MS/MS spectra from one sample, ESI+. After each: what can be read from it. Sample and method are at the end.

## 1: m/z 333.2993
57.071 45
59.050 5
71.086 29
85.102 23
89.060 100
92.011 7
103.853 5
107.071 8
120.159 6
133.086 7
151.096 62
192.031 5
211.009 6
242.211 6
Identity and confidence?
Tentatively 2-[2-(2-tridecoxyethoxy)ethoxy]ethanol, CCCCCCCCCCCCCOCCOCCOCCO or a related isomer (C19H40O4, [M+H]+). Likely class: Organooxygen compounds. Confidence 0.63. It comes off at 40.5 min.
Fragment ions: 151.096 C6H15O4+; 107.071 C4H11O3+; 85.102 C6H13+; 71.086 C5H11+; 59.050 C3H7O+; 57.071 C4H9+
Ranked candidates for C19H40O4 [M+H]+: 2-[2-(2-tridecoxyethoxy)ethoxy]ethanol, CCCCCCCCCCCCCOCCOCCOCCO: 0.63; 2-[2-[2-(11-methyldodecoxy)ethoxy]ethoxy]ethanol, CC(C)CCCCCCCCCCOCCOCCOCCO: 0.04; not listed: 0.33

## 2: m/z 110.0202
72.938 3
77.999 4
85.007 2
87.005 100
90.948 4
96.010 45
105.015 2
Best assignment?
Likely magnesium adduct ion: MgC2H4N3O+. Confidence 0.92. It comes off at 40.6 min.

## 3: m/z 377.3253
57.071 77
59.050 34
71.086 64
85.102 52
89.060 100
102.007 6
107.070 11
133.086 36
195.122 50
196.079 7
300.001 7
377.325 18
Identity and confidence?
Tentatively 2-[2-[2-(2-tridecoxyethoxy)ethoxy]ethoxy]ethanol, CCCCCCCCCCCCCOCCOCCOCCOCCO or a related isomer (C21H44O5, [M+H]+). Likely class: Organooxygen compounds. Confidence 0.57. It comes off at 40.6 min.
Fragment ions: 377.325 C21H45O5+ precursor; 195.122 C8H19O5+; 107.070 C4H11O3+; 85.102 C6H13+; 71.086 C5H11+; 59.050 C3H7O+; 57.071 C4H9+
Ranked candidates for C21H44O5 [M+H]+: 2-[2-[2-(2-tridecoxyethoxy)ethoxy]ethoxy]ethanol, CCCCCCCCCCCCCOCCOCCOCCOCCO: 0.57; not listed: 0.43

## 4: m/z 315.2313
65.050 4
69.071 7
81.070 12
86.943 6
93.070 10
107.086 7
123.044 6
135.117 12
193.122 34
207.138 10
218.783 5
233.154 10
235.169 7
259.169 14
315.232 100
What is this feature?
Likely formula C21H30O2 ([M+H]+, ion C21H31O2+). Confidence 0.90. It comes off at 40.6 min.
Fragment ions: 315.232 C21H31O2+ precursor; 259.169 C17H23O2+ loss of C4H8; 235.169 C15H23O2+ loss of C6H8; 233.154 C15H21O2+ loss of C6H10; 207.138 C13H19O2+; 135.117 C10H15+; 123.044 C7H7O2+; 107.086 C8H11+; 93.070 C7H9+; 81.070 C6H9+; 69.071 C5H9+
Ranked candidates for C21H30O2 [M+H]+: delta9-Tetrahydrocannabinol, CCCCCc1cc(O)c2c(c1)OC(C)(C)C1CCC(C)=CC21: 0.10; Cannabidiol, C=C(C)C1CCC(C)=CC1c1c(O)cc(CCCCC)cc1O: 0.10; Isotetrahydrocannabinol, C=C(C)C1CCC2(C)CC1c1c(O)cc(CCCCC)cc1O2: 0.04; C=C(C)C1CCC=C(C)C1c1c(O)cc(CCCCC)cc1O: 0.04; CC=CC1CCC(C)=CC1c1c(O)cc(CCCCC)cc1O: 0.04; not listed: 0.68

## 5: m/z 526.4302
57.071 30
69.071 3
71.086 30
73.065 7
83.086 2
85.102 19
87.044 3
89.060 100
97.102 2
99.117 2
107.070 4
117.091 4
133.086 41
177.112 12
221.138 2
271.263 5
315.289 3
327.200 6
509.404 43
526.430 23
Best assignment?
Tentatively CCCCCCCCCCCCCOCCOCCOCCOCCOCCOCCOCCO or a related isomer (C27H56O8, [M+NH4]+). Likely class: Organooxygen compounds. Confidence 0.68. It comes off at 40.7 min.
Fragment ions: 526.430 C27H60NO8+ precursor; 271.263 C17H35O2+; 117.091 C6H13O2+; 107.070 C4H11O3+; 85.102 C6H13+; 73.065 C4H9O+; 71.086 C5H11+; 57.071 C4H9+
Ranked candidates for C27H56O8 [M+NH4]+: CCCCCCCCCCCCCOCCOCCOCCOCCOCCOCCOCCO: 0.68; CC(C)CCCCCCCCCCOCCOCCOCCOCCOCCOCCOCCO: 0.04; not listed: 0.28

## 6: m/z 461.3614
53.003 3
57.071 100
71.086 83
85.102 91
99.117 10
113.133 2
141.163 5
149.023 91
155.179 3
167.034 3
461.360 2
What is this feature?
Tentatively CC(C)CCCCCCCCOC(=O)c1ccccc1C(=O)OCCCCCCCC(C)C or a related isomer (C29H48O4, [M+H]+). Likely class: Benzene and substituted derivatives. Confidence 0.51. It comes off at 40.7 min.
Fragment ions: 461.360 C29H49O4+ precursor; 149.023 C8H5O3+; 141.163 C10H21+; 99.117 C7H15+; 85.102 C6H13+; 71.086 C5H11+; 57.071 C4H9+
Ranked candidates for C29H48O4 [M+H]+: CC(C)CCCCCCCCOC(=O)c1ccccc1C(=O)OCCCCCCCC(C)C: 0.16; 1-O-decyl 2-O-undecyl benzene-1,2-dicarboxylate, CCCCCCCCCCCOC(=O)c1ccccc1C(=O)OCCCCCCCCCC: 0.08; CC(C)CCCCCCCCCCOC(=O)c1ccccc1C(=O)OCCCCCC(C)C: 0.05; 1-O-decyl 2-O-(9-methyldecyl) benzene-1,2-dicarboxylate, CCCCCCCCCCOC(=O)c1ccccc1C(=O)OCCCCCCCCC(C)C: 0.04; 2-O-(8-methylnonyl) 1-O-undecyl benzene-1,2-dicarboxylate, CCCCCCCCCCCOC(=O)c1ccccc1C(=O)OCCCCCCCC(C)C: 0.03; not listed: 0.64

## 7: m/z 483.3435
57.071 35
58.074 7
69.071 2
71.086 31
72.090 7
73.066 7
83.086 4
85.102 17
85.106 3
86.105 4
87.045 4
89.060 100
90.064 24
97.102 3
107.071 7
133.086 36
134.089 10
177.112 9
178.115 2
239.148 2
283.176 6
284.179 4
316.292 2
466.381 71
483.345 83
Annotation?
Likely formula C29H48O4 ([M+Na]+, ion C29H48NaO4+). Likely class: Benzene and substituted derivatives. This ion alone may not settle the call. Confidence 0.87. It comes off at 40.7 min.
Fragment ions: 483.345 C29H48NaO4+ precursor; 107.071 C4H11O3+; 85.102 C6H13+; 73.066 C4H9O+; 71.086 C5H11+; 57.071 C4H9+

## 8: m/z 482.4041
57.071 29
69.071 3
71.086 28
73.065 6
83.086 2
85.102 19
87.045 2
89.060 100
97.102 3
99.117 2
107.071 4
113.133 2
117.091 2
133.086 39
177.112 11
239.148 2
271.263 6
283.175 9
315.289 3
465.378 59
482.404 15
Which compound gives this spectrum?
Likely formula C25H52O7 ([M+NH4]+, ion C25H56NO7+). Likely class: Organooxygen compounds. A better scan would help confirm this. Confidence 0.82. It comes off at 40.8 min.
Fragment ions: 482.404 C25H56NO7+ precursor; 107.071 C4H11O3+; 85.102 C6H13+; 73.065 C4H9O+; 71.086 C5H11+; 57.071 C4H9+
Ranked candidates for C25H52O7 [M+NH4]+: CCCCCCCCCCCCCOCCOCCOCCOCCOCCOCCO: 0.28; CC(C)CCCCCCCCCCOCCOCCOCCOCCOCCOCCO: 0.09; not listed: 0.63

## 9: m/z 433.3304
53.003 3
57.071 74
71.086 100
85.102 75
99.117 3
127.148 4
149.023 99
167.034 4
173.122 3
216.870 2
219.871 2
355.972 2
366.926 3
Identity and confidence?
Likely formula C27H44O4 ([M+H]+, ion C27H45O4+). Likely class: Benzene and substituted derivatives. Confidence 0.92. It comes off at 40.8 min.
Fragment ions: 149.023 C8H5O3+; 85.102 C6H13+; 71.086 C5H11+; 57.071 C4H9+
Ranked candidates for C27H44O4 [M+H]+: CC(C)CCCCCCCOC(=O)c1ccccc1C(=O)OCCCCCCC(C)C: 0.14; 2-O-decyl 1-O-nonyl benzene-1,2-dicarboxylate, CCCCCCCCCCOC(=O)c1ccccc1C(=O)OCCCCCCCCC: 0.09; not listed: 0.77

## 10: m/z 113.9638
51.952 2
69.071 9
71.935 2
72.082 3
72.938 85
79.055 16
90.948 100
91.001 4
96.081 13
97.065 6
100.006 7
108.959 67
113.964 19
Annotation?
Likely iron adduct ion: FeC2H4NO+. Confidence 0.97. It comes off at 40.8 min.

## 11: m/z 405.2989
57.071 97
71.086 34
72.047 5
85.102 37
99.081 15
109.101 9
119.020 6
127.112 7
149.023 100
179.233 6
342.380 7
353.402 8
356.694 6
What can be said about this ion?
Likely formula C25H40O4 ([M+H]+, ion C25H41O4+). Likely class: Benzene and substituted derivatives. Confidence 0.96. It comes off at 40.8 min.
Fragment ions: 149.023 C8H5O3+; 127.112 C8H15O+; 109.101 C8H13+; 99.081 C6H11O+; 85.102 C6H13+; 71.086 C5H11+; 57.071 C4H9+
Ranked candidates for C25H40O4 [M+H]+: 1-O-heptyl 2-O-(8-methylnonyl) benzene-1,2-dicarboxylate, CCCCCCCOC(=O)c1ccccc1C(=O)OCCCCCCCC(C)C: 0.20; CC(C)CCCCCCCOC(=O)c1ccccc1C(=O)OCCCCC(C)C (in silico): 0.10; CC(C)CCCCCCOC(=O)c1ccccc1C(=O)OCCCCCC(C)C: 0.05; CCCCCCCCCCOC(=O)c1ccccc1C(=O)OC(C(C)C)C(C)C: 0.04; not listed: 0.61

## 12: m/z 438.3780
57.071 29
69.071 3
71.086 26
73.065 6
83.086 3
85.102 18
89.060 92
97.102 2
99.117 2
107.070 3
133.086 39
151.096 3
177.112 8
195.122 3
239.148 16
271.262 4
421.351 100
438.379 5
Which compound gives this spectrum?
Likely formula C23H48O6 ([M+NH4]+, ion C23H52NO6+). Likely class: Organooxygen compounds. Confidence 0.99. It comes off at 40.9 min.
Fragment ions: 438.379 C23H52NO6+ precursor; 85.102 C6H13+; 73.065 C4H9O+; 71.086 C5H11+; 57.071 C4H9+
Ranked candidates for C23H48O6 [M+NH4]+: 2-[2-[2-[2-(2-tridecoxyethoxy)ethoxy]ethoxy]ethoxy]ethanol, CCCCCCCCCCCCCOCCOCCOCCOCCOCCO: 0.30; not listed: 0.70

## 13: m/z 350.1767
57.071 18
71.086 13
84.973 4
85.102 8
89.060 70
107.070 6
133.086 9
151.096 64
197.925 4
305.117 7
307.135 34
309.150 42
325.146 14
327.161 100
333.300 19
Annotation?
Fragments with one fitting formula: 133.086 C6H13O3+, 107.070 C4H11O3+, 89.060 C4H9O2+, 85.102 C6H13+, 71.086 C5H11+. No formula scored well. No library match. It comes off at 40.9 min.

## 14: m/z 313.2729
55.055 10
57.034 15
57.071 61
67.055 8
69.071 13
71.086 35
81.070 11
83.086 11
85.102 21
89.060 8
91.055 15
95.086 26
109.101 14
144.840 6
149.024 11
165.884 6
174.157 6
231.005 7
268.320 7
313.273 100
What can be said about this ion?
Likely the lipid MG 16:0 (C19H38O4, [M+H-H2O]+). Confidence 0.81. It comes off at 41.0 min.
Fragment ions: 313.273 C19H37O3+ precursor; 109.101 C8H13+; 95.086 C7H11+; 91.055 C7H7+; 85.102 C6H13+; 83.086 C6H11+; 81.070 C6H9+; 71.086 C5H11+; 69.071 C5H9+; 67.055 C5H7+; 57.071 C4H9+; 57.034 C3H5O+; 55.055 C4H7+

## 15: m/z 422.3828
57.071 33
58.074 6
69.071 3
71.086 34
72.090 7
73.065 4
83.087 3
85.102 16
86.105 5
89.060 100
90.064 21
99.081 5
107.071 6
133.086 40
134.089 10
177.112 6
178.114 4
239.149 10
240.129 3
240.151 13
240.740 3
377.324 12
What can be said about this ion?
Tentatively 2-[2-[2-(2-pentadecoxyethoxy)ethoxy]ethoxy]ethanol, CCCCCCCCCCCCCCCOCCOCCOCCOCCO or a related isomer (C23H48O5, [M+NH4]+). Likely class: Organooxygen compounds. Confidence 0.59. It comes off at 41.0 min.
Fragment ions: 107.071 C4H11O3+; 99.081 C6H11O+; 85.102 C6H13+; 71.086 C5H11+; 57.071 C4H9+
Ranked candidates for C23H48O5 [M+NH4]+: 2-[2-[2-(2-pentadecoxyethoxy)ethoxy]ethoxy]ethanol, CCCCCCCCCCCCCCCOCCOCCOCCOCCO: 0.59; not listed: 0.41

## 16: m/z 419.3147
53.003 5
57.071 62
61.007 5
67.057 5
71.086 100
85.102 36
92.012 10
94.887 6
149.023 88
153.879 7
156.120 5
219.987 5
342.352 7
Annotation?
Fragments with one fitting formula: 149.023 C8H5O3+, 85.102 C6H13+. No formula scored well. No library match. It comes off at 41.0 min.

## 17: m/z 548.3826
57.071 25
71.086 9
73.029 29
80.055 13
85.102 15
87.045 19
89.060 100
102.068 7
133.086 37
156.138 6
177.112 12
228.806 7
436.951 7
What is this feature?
Fragments with one fitting formula: 156.138 C9H18NO+, 89.060 C4H9O2+, 87.045 C4H7O2+, 85.102 C6H13+, 71.086 C5H11+. No formula scored well. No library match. It comes off at 41.0 min.

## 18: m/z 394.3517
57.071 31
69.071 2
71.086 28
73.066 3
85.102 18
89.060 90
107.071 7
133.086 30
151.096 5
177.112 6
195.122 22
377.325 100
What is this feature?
Likely formula C21H44O5 ([M+NH4]+, ion C21H48NO5+). Likely class: Organooxygen compounds. Confidence 0.98. It comes off at 41.0 min.
Fragment ions: 195.122 C8H19O5+; 151.096 C6H15O4+; 107.071 C4H11O3+; 85.102 C6H13+; 71.086 C5H11+; 57.071 C4H9+
Ranked candidates for C21H44O5 [M+NH4]+: 2-[2-[2-(2-tridecoxyethoxy)ethoxy]ethoxy]ethanol, CCCCCCCCCCCCCOCCOCCOCCOCCO: 0.30; 2-[2-[2-[2-(11-methyldodecoxy)ethoxy]ethoxy]ethoxy]ethanol, CC(C)CCCCCCCCCCOCCOCCOCCOCCO: 0.05; not listed: 0.65

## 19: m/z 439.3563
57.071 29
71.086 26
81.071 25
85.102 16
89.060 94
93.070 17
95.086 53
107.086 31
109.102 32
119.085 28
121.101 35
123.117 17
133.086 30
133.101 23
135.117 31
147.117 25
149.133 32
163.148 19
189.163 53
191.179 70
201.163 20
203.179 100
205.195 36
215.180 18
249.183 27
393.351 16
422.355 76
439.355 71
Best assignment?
Fragments with one fitting formula: 149.133 C11H17+, 147.117 C11H15+, 133.101 C10H13+, 133.086 C6H13O3+, 123.117 C9H15+, 121.101 C9H13+, 119.085 C9H11+, 109.102 C8H13+, 107.086 C8H11+, 95.086 C7H11+, 93.070 C7H9+, 89.060 C4H9O2+. No formula scored well. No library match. It comes off at 41.1 min.

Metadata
MS platform: Q Exactive
Run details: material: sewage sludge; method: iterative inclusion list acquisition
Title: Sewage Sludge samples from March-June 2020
